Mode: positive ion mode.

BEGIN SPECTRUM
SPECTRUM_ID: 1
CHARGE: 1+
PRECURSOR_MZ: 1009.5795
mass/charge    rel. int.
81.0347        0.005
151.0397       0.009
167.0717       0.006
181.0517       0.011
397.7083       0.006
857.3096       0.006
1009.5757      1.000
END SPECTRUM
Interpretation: Ion formula probably C44H90NaO23+. Another ion of the same compound would help confirm this. RT = 2.9 min

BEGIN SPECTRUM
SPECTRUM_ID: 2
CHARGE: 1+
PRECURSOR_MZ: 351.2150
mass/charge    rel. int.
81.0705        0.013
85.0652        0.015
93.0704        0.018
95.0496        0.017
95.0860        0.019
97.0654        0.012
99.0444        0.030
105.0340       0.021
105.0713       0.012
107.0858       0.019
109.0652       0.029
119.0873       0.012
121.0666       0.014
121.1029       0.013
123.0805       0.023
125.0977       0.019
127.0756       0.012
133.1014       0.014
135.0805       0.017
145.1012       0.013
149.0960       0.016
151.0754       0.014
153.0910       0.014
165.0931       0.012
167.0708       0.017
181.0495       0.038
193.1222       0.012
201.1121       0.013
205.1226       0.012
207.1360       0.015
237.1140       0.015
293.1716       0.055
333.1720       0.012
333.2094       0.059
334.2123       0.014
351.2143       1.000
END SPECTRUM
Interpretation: Small ions: 145.1012 C11H13+, 135.0805 C9H11O+, 127.0756 C7H11O2+, 123.0805 C8H11O+, 109.0652 C7H9O+, 107.0858 C8H11+, 99.0444 C5H7O2+, 97.0654 C6H9O+, 95.0860 C7H11+, 95.0496 C6H7O+, 93.0704 C7H9+, 85.0652 C5H9O+, 81.0705 C6H9+. RT = 3.0 min

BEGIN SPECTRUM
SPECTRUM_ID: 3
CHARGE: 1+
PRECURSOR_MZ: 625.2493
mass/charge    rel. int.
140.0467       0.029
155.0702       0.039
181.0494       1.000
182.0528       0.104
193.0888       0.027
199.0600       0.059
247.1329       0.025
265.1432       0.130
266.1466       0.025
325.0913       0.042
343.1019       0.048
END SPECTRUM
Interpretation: Tentatively COc1cc(C(=O)OCC2OC(OC3CC4(C)COC(C)(C3)C4(O)C=CC(C)=CC(=O)O)C(O)C(O)C2O)cc(OC)c1O or a related isomer (C30H40O14, [M+H]+). Likely class: Tannins. (p = 0.64). RT = 3.0 min.
Candidates for C30H40O14 [M+H]+, with the chance of each: 0.64 COc1cc(C(=O)OCC2OC(OC3CC4(C)COC(C)(C3)C4(O)C=CC(C)=CC(=O)O)C(O)C(O)C2O)cc(OC)c1O; 0.36 other
Assigned peaks: 181.0494 C9H9O4+; 199.0600 C9H11O5+; 265.1432 C15H21O4+; 325.0913 C15H17O8+; 343.1019 C15H19O9+

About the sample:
Organism: Homo sapiens
Instrument: Q Exactive
Preparation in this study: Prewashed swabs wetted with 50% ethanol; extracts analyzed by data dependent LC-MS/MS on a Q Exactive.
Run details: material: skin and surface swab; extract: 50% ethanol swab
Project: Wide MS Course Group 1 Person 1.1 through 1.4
